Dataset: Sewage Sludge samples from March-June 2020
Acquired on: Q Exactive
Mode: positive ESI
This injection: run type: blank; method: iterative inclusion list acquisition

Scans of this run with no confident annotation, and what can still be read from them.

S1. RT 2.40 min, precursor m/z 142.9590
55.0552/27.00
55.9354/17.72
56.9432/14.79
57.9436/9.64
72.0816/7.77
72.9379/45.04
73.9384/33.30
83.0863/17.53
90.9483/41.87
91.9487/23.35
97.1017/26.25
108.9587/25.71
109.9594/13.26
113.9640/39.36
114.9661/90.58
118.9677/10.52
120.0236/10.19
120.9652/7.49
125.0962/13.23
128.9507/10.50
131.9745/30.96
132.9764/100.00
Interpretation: Likely inorganic or metal-containing ion. Estimated probability 0.65.

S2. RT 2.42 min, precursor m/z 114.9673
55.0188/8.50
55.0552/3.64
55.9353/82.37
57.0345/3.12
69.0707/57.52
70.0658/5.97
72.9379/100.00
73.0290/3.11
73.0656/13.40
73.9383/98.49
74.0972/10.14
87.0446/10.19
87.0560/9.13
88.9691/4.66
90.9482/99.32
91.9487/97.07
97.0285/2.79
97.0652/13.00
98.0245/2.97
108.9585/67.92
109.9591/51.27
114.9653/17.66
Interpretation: Likely inorganic or metal-containing ion. This scan alone may not settle the call. Estimated probability 0.78.

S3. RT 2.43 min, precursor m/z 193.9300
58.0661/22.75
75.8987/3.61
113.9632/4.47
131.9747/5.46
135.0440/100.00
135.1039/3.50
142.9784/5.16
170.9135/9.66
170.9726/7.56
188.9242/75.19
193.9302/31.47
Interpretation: Likely inorganic or metal-containing ion. This scan alone may not settle the call. Estimated probability 0.78.

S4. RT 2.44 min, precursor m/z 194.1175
58.0660/15.99 (C3H8N+)
107.0494/4.11 (C7H7O+)
135.0440/60.99 (C8H7O2+)
141.9698/1.38
142.9778/1.59
149.0595/2.57 (C9H9O2+)
167.9688/1.90
170.9137/3.84
170.9730/1.45
188.9244/22.95
194.1174/100.00 (C11H16NO2+ precursor)
Interpretation: Tentatively (4-carboxyphenyl)methyl-trimethylazanium, C[N+](C)(C)Cc1ccc(C(=O)O)cc1 (C11H16NO2, [M]+). Class: Benzene and substituted derivatives. Estimated probability 0.67.
Ranked candidates for C11H16NO2 [M]+: 67% (4-carboxyphenyl)methyl-trimethylazanium, C[N+](C)(C)Cc1ccc(C(=O)O)cc1; 3% (3-carboxyphenyl)methyl-trimethylazanium, C[N+](C)(C)Cc1cccc(C(=O)O)c1; 30% not listed

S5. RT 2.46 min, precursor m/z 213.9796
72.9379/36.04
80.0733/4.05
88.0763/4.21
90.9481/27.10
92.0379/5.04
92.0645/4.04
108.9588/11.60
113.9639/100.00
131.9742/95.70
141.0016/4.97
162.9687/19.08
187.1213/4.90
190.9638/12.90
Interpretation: Likely inorganic or metal-containing ion. Estimated probability 0.80.

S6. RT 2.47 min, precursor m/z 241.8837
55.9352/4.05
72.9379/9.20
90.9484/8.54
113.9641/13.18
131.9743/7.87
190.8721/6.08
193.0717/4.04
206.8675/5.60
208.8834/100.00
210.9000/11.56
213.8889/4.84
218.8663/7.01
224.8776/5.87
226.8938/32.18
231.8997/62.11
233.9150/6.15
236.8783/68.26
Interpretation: Likely inorganic or metal-containing ion. Estimated probability 0.80.

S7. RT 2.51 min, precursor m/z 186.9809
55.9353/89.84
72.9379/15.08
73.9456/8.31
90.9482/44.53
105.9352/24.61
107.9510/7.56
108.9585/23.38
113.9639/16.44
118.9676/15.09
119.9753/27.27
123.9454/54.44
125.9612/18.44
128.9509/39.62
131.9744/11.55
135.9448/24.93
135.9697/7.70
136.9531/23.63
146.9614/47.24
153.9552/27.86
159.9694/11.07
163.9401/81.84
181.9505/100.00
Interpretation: Likely inorganic or metal-containing ion. Estimated probability 0.80.

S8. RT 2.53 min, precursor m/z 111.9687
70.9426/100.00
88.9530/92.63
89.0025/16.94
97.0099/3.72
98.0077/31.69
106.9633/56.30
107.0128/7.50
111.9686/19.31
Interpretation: Likely inorganic or metal-containing ion. Estimated probability 0.80.
